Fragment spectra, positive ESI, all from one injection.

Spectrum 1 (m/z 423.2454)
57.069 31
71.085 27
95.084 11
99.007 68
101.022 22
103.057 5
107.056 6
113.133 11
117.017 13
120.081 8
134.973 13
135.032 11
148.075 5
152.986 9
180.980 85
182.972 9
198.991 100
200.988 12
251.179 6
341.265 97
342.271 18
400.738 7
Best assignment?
[M+H]+ of C20H38O7S; a weak lead is 1,4-bis(2-methylheptoxy)-1,4-dioxobutane-2-sulfonic acid, CCCCCC(C)COC(=O)CC(C(=O)OCC(C)CCCCC)S(=O)(=O)O or something close to it. Class: Fatty Acyls. Confidence 0.52. Elutes at 7.9 min.
Structure candidates for C20H38O7S [M+H]+, most likely first: Docusate, CCCCC(CC)COC(=O)CC(C(=O)OCC(CC)CCCC)S(=O)(=O)O (30%); 1,4-dioctoxy-1,4-dioxobutane-2-sulfonic acid, CCCCCCCCOC(=O)CC(C(=O)OCCCCCCCC)S(=O)(=O)O (19%); 1,4-di(octan-2-yloxy)-1,4-dioxobutane-2-sulfonic acid, CCCCCCC(C)OC(=O)CC(C(=O)OC(C)CCCCCC)S(=O)(=O)O (5%); 1,4-di(octan-3-yloxy)-1,4-dioxobutane-2-sulfonic acid, CCCCCC(CC)OC(=O)CC(C(=O)OC(CC)CCCCC)S(=O)(=O)O (4%); 1,4-bis(2-methylheptoxy)-1,4-dioxobutane-2-sulfonic acid, CCCCCC(C)COC(=O)CC(C(=O)OCC(C)CCCCC)S(=O)(=O)O (4%); not listed (38%)
Fragment ions: 57.069 = C4H9+; 71.085 = C5H11+; 95.084 = C7H11+; 99.007 = C4H3O3+; 101.022 = C4H5O3+; 103.057 = C5H11S+; 113.133 = C8H17+; 152.986 = C3H5O5S+; 180.980 = C4H5O6S+; 198.991 = C4H7O7S+

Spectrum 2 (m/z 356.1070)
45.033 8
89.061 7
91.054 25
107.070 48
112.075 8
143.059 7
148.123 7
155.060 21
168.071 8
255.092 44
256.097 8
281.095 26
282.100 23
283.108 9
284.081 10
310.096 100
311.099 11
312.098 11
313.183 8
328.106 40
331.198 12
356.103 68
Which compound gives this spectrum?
Best ion formula, uncertain: C21H14N3O3+. Confidence 0.65. Elutes at 7.7 min.
Structure candidates for C21H13N3O3 [M+H]+, most likely first: O=C(O)c1cc2c([nH]c3ccccc32)c(=O)c(-c2c[nH]c3ccccc23)n1 (8%); O=C(O)c1[nH]c(O)c2c1c1c3ccccc3[nH]c1c1[nH]c3ccccc3c12 (4%); not listed (88%)
Fragment ions: 91.054 = C7H7+; 155.060 = C10H7N2+; 255.092 = C18H11N2+; 282.100 = C19H12N3+; 284.081 = C18H10N3O+; 310.096 = C20H12N3O+; 328.106 = C20H14N3O2+; 356.103 = C21H14N3O3+ precursor

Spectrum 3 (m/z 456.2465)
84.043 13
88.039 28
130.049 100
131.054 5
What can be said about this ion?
Small ions: 130.049 C5H8NO3+, 88.039 C3H6NO2+. Elutes at 7.8 min.

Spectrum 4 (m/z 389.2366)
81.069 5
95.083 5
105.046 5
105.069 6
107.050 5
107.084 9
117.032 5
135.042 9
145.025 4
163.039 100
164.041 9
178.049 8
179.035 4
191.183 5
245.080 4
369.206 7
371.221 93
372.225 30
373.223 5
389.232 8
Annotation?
Likely formula C23H32O5 ([M+H]+, ion C23H33O5+). Confidence 0.88. Elutes at 7.7 min.
Structure candidates for C23H32O5 [M+H]+, most likely first: Mer-NF5003E, CC1CCC2C(C)(C)C(O)CCC2(C)C12Cc1c(O)cc(CO)c(C=O)c1O2 (8%); Myrothecisin D, CC1CCC2C(=CCC(O)C2(C)C)C1(C)Cc1c(O)cc(CO)c(C=O)c1O (6%); not listed (86%)
Fragment ions: 81.069 = C6H9+; 105.069 = C8H9+; 117.032 = C8H5O+; 163.039 = C9H7O3+; 245.080 = C14H13O4+; 371.221 = C23H31O4+; 389.232 = C23H33O5+ precursor

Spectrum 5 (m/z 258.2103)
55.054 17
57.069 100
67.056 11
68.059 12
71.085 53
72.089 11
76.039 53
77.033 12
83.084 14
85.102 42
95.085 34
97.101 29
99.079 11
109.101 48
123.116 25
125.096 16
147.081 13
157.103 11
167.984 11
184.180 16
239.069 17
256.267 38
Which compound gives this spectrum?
[M+H]+ of C14H27NO3; a weak lead is N-Lauroylglycine, CCCCCCCCCCCC(=O)NCC(=O)O or something close to it. Class: Carboxylic acids and derivatives. Confidence 0.58. Elutes at 7.7 min.
Structure candidates for C14H27NO3 [M+H]+, most likely first: N-Lauroylglycine, CCCCCCCCCCCC(=O)NCC(=O)O (58%); not listed (42%)
Fragment ions: 55.054 = C4H7+; 57.069 = C4H9+; 71.085 = C5H11+; 76.039 = C2H6NO2+; 85.102 = C6H13+; 95.085 = C7H11+; 97.101 = C7H13+; 99.079 = C6H11O+; 109.101 = C8H13+; 123.116 = C9H15+; 125.096 = C8H13O+

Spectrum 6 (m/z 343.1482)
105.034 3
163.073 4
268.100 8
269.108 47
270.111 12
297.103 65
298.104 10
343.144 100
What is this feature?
Likely formula C22H18N2O2 ([M+H]+, ion C22H19N2O2+). Confidence 0.81. Elutes at 7.8 min.
Fragment ions: 105.034 = C7H5O+; 268.100 = C19H12N2+•; 269.108 = C19H13N2+; 297.103 = C20H13N2O+; 343.144 = C22H19N2O2+ precursor

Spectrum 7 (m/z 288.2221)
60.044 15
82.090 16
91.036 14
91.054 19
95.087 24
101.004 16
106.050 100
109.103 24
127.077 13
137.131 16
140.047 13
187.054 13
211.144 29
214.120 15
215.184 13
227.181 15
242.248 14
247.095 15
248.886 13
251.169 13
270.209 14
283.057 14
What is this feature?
Losses from the precursor: H2O to 270.209. Small ions: 60.044 C2H6NO+. Elutes at 7.2 min.

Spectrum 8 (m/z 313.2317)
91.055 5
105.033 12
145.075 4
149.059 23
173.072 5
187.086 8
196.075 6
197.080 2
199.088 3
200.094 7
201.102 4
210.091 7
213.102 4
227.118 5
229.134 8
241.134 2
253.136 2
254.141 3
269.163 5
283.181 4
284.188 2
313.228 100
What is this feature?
Small ions: 91.055 C7H7+. Often a marker: 91.055 (benzyl or tropylium); isomers are possible. Elutes at 7.6 min.

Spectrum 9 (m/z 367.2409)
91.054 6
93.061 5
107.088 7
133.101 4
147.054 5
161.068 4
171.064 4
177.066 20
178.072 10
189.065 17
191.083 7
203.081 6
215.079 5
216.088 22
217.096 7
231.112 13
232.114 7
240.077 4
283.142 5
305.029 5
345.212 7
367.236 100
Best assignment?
Small ions: 133.101 C10H13+, 91.054 C7H7+. Often a marker: 91.054 (benzyl or tropylium); isomers are possible. Elutes at 7.8 min.

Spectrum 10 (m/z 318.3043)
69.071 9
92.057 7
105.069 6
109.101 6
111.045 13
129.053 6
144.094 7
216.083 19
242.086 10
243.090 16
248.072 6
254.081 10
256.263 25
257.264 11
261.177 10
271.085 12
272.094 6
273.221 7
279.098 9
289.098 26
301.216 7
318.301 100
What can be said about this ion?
The ion is C18H40NO3+. A better scan would help confirm this. Elutes at 7.3 min.

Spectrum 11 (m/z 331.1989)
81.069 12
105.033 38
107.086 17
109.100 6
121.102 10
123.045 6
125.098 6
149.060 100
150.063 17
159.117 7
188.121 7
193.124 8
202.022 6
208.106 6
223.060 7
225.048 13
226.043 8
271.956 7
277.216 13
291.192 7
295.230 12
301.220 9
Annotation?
Small ions: 159.117 C12H15+, 121.102 C9H13+, 81.069 C6H9+. Elutes at 7.5 min.

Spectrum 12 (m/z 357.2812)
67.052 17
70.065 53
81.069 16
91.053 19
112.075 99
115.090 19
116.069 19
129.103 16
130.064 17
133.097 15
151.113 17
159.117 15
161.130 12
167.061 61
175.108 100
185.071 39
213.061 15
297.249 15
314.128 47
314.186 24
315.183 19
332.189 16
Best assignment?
Small ions: 159.117 C12H15+, 81.069 C6H9+, 70.065 C4H8N+. Often a marker: 70.065 (proline immonium); isomers are possible. Elutes at 7.5 min.

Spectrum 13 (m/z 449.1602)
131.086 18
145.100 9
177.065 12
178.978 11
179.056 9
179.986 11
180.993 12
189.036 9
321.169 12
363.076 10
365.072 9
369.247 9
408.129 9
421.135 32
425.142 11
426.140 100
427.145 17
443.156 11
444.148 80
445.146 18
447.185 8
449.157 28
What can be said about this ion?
Small ions: 145.100 C11H13+, 131.086 C10H11+. Elutes at 7.6 min.

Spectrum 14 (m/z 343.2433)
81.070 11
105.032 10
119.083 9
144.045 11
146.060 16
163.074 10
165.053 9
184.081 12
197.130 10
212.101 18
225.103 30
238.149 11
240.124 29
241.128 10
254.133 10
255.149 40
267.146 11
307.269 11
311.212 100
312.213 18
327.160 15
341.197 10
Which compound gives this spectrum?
Losses from the precursor: CH4O to 311.212. Small ions: 81.070 C6H9+. Elutes at 7.5 min.

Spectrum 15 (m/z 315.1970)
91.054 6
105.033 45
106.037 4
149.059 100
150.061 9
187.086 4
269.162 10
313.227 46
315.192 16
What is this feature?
Best ion formula, uncertain: C18H28NaO3+. Another ion of the same compound would help confirm this. Confidence 0.89. Elutes at 7.7 min.
Fragment ions: 91.054 = C7H7+; 105.033 = C7H5O+; 149.059 = C9H9O2+; 315.192 = C18H28NaO3+ precursor

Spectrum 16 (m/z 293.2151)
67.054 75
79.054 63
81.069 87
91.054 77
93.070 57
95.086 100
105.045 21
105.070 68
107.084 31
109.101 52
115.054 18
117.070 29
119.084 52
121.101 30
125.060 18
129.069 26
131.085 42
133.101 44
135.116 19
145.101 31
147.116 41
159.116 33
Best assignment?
Likely formula C18H28O3 ([M+H]+, ion C18H29O3+). Confidence 0.80. Elutes at 7.6 min.
Fragment ions: 67.054 = C5H7+; 79.054 = C6H7+; 81.069 = C6H9+; 91.054 = C7H7+; 93.070 = C7H9+; 95.086 = C7H11+; 105.070 = C8H9+; 107.084 = C8H11+; 109.101 = C8H13+; 115.054 = C9H7+; 117.070 = C9H9+; 119.084 = C9H11+; 121.101 = C9H13+; 125.060 = C7H9O2+; 129.069 = C10H9+; 131.085 = C10H11+; 133.101 = C10H13+; 135.116 = C10H15+; 145.101 = C11H13+; 147.116 = C11H15+; 159.116 = C12H15+

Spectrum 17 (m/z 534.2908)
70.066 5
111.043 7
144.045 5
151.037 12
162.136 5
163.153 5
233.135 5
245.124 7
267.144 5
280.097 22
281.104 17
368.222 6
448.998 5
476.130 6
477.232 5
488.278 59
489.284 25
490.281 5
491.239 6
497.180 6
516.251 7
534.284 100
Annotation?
Best ion formula, uncertain: C32H40NO6+. Confidence 0.58. Elutes at 7.2 min.
Structure candidates for C32H39NO6 [M+H]+, most likely first: SMTP-4, CC(C)=CCCC(C)=CCCC1(C)Oc2c(c(O)cc3c2CN(C(Cc2ccccc2)C(=O)O)C3=O)CC1O (30%); CC1CCC2C(C)(C)C(O)CCC2(C)C12Cc1c(O)cc3c(c1O2)CN(C(Cc1ccccc1)C(=O)O)C3=O (14%); CC1CCC2C(C)(C)C(O)CCC23Oc2c(c(OCc4ccccc4)cc4c2CN(CC(=O)O)C4=O)CC13C (4%); CC1CCC2C(C)(C)C(O)CCC2(C)C12Cc1c(O)cc3c(O)n(C(Cc4ccccc4)C(=O)O)cc3c1O2 (3%); not listed (49%)
Fragment ions: 111.043 = C6H7O2+; 144.045 = C9H6NO+; 280.097 = C17H14NO3+; 281.104 = C17H15NO3+•; 368.222 = C23H30NO3+; 488.278 = C31H38NO4+; 491.239 = C30H35O6+; 516.251 = C32H36O6+•; 534.284 = C32H40NO6+ precursor

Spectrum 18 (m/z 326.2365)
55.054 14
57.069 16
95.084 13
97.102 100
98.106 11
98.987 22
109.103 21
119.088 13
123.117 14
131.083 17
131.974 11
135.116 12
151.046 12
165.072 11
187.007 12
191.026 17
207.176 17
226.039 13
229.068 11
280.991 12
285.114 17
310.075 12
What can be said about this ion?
Best ion formula, uncertain: C18H32NO4+. Some main peaks are unassigned, so the spectrum may be mixed. Elutes at 7.2 min.

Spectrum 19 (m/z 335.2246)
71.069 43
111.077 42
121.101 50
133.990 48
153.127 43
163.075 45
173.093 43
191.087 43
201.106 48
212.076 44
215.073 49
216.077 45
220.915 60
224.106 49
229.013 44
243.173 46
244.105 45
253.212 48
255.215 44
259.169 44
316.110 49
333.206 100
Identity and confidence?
Likely formula C20H30O4 ([M+H]+, ion C20H31O4+). Elutes at 7.5 min.

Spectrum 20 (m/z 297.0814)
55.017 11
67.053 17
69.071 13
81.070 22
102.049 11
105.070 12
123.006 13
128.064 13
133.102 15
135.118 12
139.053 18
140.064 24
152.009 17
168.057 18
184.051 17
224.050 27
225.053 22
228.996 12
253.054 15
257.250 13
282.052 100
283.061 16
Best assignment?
Small ions: 133.102 C10H13+, 81.070 C6H9+, 69.071 C5H9+, 55.017 C3H3O+. Elutes at 7.4 min.

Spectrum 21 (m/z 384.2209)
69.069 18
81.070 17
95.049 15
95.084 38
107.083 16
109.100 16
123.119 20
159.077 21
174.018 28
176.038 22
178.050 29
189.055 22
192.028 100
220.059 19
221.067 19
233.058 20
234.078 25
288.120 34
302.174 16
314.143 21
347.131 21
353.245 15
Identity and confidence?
Best ion formula, uncertain: C23H30NO4+. Elutes at 7.8 min.

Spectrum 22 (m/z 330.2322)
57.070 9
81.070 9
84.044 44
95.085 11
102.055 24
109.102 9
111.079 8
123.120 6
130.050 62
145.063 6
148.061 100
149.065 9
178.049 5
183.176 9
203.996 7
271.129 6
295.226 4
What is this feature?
Likely glutamate dodecanoic acid, CCCCCCCCCCCC(=O)NC(CCC(=O)O)C(=O)O or a close isomer (C17H31NO5, [M+H]+). Class: Carboxylic acids and derivatives. Confidence 0.87. Elutes at 7.2 min.
Structure candidates for C17H31NO5 [M+H]+, most likely first: glutamate dodecanoic acid, CCCCCCCCCCCC(=O)NC(CCC(=O)O)C(=O)O (87%); not listed (13%)
Fragment ions: 57.070 = C4H9+; 81.070 = C6H9+; 84.044 = C4H6NO+; 95.085 = C7H11+; 102.055 = C4H8NO2+; 109.102 = C8H13+; 130.050 = C5H8NO3+; 148.061 = C5H10NO4+

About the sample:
Mass spectrometer: Xevo G2 Q-Tof
Run type: medium control
Dataset: Stachybotrys at
